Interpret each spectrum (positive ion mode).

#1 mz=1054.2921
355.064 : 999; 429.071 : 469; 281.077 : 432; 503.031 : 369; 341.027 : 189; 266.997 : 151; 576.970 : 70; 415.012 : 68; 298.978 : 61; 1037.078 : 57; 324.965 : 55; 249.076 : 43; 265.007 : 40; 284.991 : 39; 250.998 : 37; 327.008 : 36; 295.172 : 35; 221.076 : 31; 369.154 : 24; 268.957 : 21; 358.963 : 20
Likely siloxane background ion. A better scan would help confirm this. (p = 0.93). Retention time: 1490 s.

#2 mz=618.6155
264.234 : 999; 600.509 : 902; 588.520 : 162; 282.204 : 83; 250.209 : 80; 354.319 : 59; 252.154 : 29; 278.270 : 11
Ion formula C41H80NO2+; adduct and structure open. A better scan would help confirm this. Much of the strong signal is not assigned to this ion. Retention time: 1480 s.

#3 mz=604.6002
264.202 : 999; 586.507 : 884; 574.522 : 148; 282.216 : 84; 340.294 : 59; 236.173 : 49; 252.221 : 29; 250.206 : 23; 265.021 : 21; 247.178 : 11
Ion formula C40H78NO2+; adduct and structure open. A better scan would help confirm this. Much of the strong signal is not assigned to this ion. Retention time: 1455 s.

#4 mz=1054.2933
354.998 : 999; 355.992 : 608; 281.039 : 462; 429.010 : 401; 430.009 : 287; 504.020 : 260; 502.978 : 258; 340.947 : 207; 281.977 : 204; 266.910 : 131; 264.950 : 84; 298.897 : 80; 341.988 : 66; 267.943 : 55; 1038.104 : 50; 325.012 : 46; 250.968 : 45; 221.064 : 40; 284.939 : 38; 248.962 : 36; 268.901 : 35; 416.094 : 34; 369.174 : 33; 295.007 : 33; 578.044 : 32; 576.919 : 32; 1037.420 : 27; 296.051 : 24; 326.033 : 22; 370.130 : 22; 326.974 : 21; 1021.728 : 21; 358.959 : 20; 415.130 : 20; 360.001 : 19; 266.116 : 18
Likely siloxane background ion. A better scan would help confirm this. (p = 0.93). Retention time: 1500 s.

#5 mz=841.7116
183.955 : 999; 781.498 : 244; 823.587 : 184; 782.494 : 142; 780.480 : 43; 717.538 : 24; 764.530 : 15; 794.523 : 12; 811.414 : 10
Tentative composition C49H98N2O6P+. A better scan would help confirm this. Retention time: 1449 s.

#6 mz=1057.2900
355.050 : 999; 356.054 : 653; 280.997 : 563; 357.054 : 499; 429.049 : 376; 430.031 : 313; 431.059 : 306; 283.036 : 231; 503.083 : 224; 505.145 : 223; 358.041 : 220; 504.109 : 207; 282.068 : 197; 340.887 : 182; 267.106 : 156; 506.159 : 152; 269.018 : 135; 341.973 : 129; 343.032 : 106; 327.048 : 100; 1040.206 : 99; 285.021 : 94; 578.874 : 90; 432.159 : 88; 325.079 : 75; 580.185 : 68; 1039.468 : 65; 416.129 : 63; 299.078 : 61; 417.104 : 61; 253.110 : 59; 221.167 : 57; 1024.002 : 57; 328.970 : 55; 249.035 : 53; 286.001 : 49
Likely siloxane background ion. A better scan would help confirm this. (p = 0.93). Retention time: 1500 s.

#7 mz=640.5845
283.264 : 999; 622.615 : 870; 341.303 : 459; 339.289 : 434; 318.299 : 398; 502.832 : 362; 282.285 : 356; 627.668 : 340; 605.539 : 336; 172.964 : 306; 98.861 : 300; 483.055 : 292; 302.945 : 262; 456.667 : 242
Ion formula C39H78NO5+; adduct and structure open. Retention time: 1445 s.

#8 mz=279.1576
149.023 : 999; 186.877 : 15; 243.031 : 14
Ion C16H23O4+, likely [M+H]+ of C16H22O4; structure open. Class: Benzene and substituted derivatives. (p = 0.77). Retention time: 1480 s.
Chance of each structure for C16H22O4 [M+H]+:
Dibutyl phthalate, CCCCOC(=O)c1ccccc1C(=O)OCCCC, p=0.27
Diisobutyl phthalate, CC(C)COC(=O)c1ccccc1C(=O)OCC(C)C, p=0.07
Octyl hydrogen phthalate, CCCCCCCCOC(=O)c1ccccc1C(=O)O, p=0.06
other, p=0.60
Fragment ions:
149.023: C8H5O3+

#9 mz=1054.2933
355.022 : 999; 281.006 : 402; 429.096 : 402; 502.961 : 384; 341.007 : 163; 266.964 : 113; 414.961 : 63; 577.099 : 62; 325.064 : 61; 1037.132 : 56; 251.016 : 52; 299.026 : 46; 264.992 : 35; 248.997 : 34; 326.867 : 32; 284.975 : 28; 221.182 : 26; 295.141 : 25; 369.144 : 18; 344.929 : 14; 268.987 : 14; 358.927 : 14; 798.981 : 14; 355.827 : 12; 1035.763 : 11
Likely siloxane background ion. A better scan would help confirm this. (p = 0.93). Retention time: 1500 s.

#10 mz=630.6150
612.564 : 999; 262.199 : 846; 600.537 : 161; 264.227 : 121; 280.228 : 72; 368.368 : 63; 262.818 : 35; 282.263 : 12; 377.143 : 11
Tentative composition C42H80NO2+. A better scan would help confirm this. Much of the strong signal is not assigned to this ion. Retention time: 1465 s.

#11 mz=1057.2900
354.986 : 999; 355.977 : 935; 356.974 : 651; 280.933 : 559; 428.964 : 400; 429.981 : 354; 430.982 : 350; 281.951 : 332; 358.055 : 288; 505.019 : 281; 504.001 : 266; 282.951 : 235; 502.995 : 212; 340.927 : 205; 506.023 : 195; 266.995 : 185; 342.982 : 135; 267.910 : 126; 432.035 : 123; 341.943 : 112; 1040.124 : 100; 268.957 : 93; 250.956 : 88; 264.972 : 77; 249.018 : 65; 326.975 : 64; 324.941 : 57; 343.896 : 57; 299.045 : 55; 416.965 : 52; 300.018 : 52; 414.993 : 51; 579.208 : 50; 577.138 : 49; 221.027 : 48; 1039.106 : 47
Likely siloxane background ion. A better scan would help confirm this. (p = 0.93). Retention time: 1491 s.

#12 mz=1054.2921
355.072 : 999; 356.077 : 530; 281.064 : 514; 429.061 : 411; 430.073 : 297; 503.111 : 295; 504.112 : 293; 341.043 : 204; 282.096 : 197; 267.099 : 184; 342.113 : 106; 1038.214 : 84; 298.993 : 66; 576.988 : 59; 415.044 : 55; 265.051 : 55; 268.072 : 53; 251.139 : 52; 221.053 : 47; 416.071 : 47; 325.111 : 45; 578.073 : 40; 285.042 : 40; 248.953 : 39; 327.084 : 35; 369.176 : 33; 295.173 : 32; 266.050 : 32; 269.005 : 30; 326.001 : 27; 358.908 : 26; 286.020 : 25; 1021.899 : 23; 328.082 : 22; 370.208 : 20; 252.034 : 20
Likely siloxane background ion. A better scan would help confirm this. (p = 0.93). Retention time: 1490 s.

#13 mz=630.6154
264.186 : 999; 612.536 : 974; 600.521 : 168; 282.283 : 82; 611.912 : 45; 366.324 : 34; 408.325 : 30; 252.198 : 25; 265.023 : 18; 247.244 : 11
Ion formula C42H80NO2+; adduct and structure open. A better scan would help confirm this. Much of the strong signal is not assigned to this ion. Retention time: 1452 s.

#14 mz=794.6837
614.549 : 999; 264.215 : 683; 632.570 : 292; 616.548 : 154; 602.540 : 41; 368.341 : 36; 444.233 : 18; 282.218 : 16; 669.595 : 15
Ion formula C48H92NO7+; adduct and structure open. A better scan would help confirm this. Retention time: 1453 s.

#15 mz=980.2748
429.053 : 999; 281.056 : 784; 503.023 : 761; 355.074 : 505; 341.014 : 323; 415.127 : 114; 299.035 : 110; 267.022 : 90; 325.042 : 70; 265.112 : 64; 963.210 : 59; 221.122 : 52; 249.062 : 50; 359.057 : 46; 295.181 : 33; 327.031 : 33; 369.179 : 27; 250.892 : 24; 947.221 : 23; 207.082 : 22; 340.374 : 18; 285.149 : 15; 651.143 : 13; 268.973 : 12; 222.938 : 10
Likely siloxane background ion. A better scan would help confirm this. (p = 0.93). Retention time: 1473 s.

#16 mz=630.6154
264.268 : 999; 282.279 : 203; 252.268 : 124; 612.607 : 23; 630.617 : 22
Tentatively the lipid Cer 42:2;O2 (C42H81NO3, [M+H-H2O]+). (p = 0.67). Retention time: 1452 s.
Fragment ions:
630.617: precursor
282.279: C18H36NO+
264.268: C18H34N+
252.268: C17H34N+

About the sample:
Acquired on: LTQ Velos ETD
Run type: pooled QC
Method: LC-MS/MS lipidomics, positive mode
Project: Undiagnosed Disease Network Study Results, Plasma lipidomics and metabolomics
